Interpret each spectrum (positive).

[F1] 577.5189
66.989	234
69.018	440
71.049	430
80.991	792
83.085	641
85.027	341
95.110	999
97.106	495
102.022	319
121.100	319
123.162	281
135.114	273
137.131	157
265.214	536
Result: Tentative composition C37H69O4+. Eluted at 48.4 min.

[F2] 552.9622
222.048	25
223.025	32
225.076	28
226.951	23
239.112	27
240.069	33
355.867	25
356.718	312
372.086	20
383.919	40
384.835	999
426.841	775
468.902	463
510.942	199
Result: Reads as inorganic or metal-containing ion. Confidence 0.65. Eluted at 48.4 min.

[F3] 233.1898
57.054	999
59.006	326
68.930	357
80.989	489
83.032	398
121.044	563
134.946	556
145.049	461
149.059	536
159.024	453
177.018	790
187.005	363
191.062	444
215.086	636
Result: Unassigned. Eluted at 48.4 min.

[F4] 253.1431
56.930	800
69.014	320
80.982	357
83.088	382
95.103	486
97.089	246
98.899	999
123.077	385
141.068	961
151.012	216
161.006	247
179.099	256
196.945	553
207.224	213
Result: No confident match or formula. Eluted at 48.4 min.

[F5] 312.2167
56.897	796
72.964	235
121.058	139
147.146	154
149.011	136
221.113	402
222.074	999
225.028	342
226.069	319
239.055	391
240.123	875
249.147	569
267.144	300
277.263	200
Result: Tentative composition C17H30NO4+. Much of the strong signal is not assigned to this ion. Eluted at 48.5 min.

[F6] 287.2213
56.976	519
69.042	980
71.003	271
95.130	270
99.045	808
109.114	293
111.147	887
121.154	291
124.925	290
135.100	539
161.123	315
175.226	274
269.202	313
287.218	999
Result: Unknown. Eluted at 48.4 min.

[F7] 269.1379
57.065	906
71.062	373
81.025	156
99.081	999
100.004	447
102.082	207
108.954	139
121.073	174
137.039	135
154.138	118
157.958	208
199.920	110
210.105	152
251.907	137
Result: No annotation. Eluted at 48.4 min.

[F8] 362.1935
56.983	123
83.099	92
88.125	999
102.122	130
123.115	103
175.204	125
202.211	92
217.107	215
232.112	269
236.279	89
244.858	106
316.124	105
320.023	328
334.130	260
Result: Tentative composition C18H29NNaO5+. Another ion of the same compound would help confirm this. Eluted at 48.4 min.

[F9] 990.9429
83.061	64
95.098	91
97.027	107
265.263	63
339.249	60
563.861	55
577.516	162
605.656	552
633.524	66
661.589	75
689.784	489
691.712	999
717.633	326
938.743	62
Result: Tentative composition C63H124NO6+. Eluted at 48.6 min.

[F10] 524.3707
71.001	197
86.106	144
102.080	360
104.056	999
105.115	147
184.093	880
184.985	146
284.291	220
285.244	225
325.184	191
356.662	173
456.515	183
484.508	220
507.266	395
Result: Tentative composition C26H55NO7P+. This scan alone may not settle the call. Much of the strong signal is not assigned to this ion. Eluted at 48.4 min.

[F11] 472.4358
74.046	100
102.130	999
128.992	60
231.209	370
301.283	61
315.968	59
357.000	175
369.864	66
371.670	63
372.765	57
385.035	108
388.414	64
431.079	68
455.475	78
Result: Tentative composition C28H58NO4+. Much of the strong signal is not assigned to this ion. Eluted at 48.4 min.

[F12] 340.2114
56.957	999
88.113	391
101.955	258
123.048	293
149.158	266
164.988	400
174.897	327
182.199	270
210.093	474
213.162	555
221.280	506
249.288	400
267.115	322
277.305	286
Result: No annotation. Eluted at 48.4 min.

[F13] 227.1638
57.061	84
68.953	54
73.006	404
83.013	999	C4H3O2+
85.001	40
95.097	43
97.060	34
100.009	77
107.109	37
109.011	38
120.013	41
121.151	54
170.958	33
209.031	49
Result: Tentative composition C13H23O3+. Confidence 0.54. Eluted at 48.5 min.

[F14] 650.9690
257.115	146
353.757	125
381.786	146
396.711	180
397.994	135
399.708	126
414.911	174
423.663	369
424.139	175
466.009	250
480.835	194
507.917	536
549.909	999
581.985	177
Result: Reads as inorganic or metal-containing ion. Confidence 0.65. Eluted at 48.4 min.

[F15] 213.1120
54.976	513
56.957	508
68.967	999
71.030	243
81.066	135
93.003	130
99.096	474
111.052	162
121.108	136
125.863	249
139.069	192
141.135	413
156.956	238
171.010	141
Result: Not annotated. Eluted at 48.5 min.

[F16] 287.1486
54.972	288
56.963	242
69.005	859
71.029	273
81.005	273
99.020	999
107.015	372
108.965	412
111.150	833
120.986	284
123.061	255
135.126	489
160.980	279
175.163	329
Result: No confident match or formula. Eluted at 48.5 min.

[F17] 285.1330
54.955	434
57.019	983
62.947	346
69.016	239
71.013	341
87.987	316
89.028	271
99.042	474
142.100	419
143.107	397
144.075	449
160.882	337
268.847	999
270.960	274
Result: No annotation. Eluted at 48.5 min.

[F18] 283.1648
54.892	131
56.993	85
71.097	78
72.988	47
80.891	46
88.065	514
89.036	222
97.016	47
102.056	51
142.158	936	C9H20N+
143.037	999	C9H5NO+•
211.994	61
241.974	50
266.013	96
Result: Tentative composition C14H23N2O4+. This scan alone may not settle the call. Confidence 0.71. Eluted at 48.4 min.
Possible structures for C7H11NO2 [2M+H]+ (probability): 0.24 1-morpholin-4-ylprop-2-en-1-one, C=CC(=O)N1CCOCC1; 0.76 not listed

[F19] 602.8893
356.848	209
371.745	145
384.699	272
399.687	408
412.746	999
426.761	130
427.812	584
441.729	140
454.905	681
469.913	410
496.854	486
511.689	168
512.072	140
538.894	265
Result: Reads as inorganic or metal-containing ion. Confidence 0.65. Eluted at 48.4 min.

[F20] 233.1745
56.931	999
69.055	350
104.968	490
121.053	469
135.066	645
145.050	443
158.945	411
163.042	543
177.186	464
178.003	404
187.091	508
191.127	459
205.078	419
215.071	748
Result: Losses from the precursor: C3H6 to 191.127. Eluted at 48.5 min.

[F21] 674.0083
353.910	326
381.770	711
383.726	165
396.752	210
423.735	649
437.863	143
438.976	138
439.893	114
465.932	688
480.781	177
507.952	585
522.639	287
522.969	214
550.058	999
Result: Reads as inorganic or metal-containing ion. Confidence 0.65. Eluted at 48.5 min.

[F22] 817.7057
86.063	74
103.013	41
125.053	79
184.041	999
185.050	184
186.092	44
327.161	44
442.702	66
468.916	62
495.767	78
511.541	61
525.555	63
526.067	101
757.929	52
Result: Tentative composition C47H96N2O6P+. What was isolated is the M+2 isotope of that ion. Eluted at 48.6 min.

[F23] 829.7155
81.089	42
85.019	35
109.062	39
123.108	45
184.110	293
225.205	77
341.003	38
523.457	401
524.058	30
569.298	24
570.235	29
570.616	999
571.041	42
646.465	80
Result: Tentative composition C48H98N2O6P+. Eluted at 48.4 min.

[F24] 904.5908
83.107	67
97.051	74
109.005	69	C2H6O3P+
135.032	62
265.248	69
341.400	75
578.331	62
603.554	660	C36H75O6+
604.590	213
605.575	999
606.188	56
607.635	51	C41H83O2+
627.697	162
631.620	64
Result: Likely the lipid PI 38:4 (C47H83O13P, [M+NH4]+). Confidence 0.74. Eluted at 48.4 min.

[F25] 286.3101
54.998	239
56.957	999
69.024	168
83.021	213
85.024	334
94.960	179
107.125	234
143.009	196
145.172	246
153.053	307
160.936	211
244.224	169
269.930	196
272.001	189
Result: No annotation. Eluted at 48.4 min.

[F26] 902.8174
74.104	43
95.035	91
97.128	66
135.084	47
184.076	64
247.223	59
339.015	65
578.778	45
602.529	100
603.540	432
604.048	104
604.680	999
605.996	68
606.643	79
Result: The ion is C57H108NO6+. Eluted at 48.5 min.

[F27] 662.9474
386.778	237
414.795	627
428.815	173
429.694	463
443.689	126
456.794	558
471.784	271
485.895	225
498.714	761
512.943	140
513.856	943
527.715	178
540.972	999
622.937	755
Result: Reads as inorganic or metal-containing ion. Confidence 0.65. Eluted at 48.6 min.

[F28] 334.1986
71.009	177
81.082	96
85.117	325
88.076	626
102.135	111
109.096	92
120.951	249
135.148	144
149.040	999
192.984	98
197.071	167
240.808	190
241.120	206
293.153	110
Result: Unknown. Eluted at 48.4 min.

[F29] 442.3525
58.959	232
73.924	68
88.111	999	C5H14N+
99.047	522
100.049	104
102.068	196
114.974	70
351.957	61
352.991	68
357.361	66
372.908	127
382.446	78
400.694	106
424.012	62
Result: Tentative composition C25H48NO5+. Confidence 0.57. Eluted at 48.4 min.

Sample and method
Sample origin: Homo sapiens
MS platform: Orbitrap Eclipse
Sample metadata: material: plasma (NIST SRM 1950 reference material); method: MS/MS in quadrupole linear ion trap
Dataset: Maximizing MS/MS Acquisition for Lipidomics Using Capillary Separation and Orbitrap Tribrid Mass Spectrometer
Keywords: lipidomics, nanoLC, tribrid instrument
Repository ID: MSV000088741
